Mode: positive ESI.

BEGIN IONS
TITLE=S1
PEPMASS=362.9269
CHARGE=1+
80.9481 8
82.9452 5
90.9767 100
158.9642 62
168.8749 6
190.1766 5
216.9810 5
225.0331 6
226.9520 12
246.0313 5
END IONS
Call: Reads as inorganic or metal-containing ion. (p = 0.80). RT 201 s.

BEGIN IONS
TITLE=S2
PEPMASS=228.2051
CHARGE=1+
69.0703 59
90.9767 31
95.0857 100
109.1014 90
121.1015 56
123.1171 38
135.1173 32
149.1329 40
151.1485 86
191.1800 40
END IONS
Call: Likely formula C14H26O2 ([M+H]+, ion C14H27O2+). What was isolated is the M+1 isotope of that ion. (p = 0.88). RT 292 s.

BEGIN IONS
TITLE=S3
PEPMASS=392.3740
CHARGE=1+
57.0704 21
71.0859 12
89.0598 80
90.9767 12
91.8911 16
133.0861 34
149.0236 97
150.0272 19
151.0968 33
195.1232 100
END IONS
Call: Ion formula probably C22H50NO4+. RT 401 s.

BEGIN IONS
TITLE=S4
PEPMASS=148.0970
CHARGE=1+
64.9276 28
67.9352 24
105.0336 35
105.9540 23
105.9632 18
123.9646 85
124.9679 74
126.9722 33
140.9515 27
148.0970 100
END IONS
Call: Ion formula probably C6H14NO3+. Another ion of the same compound would help confirm this. Much of the strong signal is not assigned to this ion. RT 511 s.

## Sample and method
Instrument: Q Exactive
Study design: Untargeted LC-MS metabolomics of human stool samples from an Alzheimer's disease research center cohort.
Sample metadata: run type: blank
Title: U19 Stanford ADRC Samples
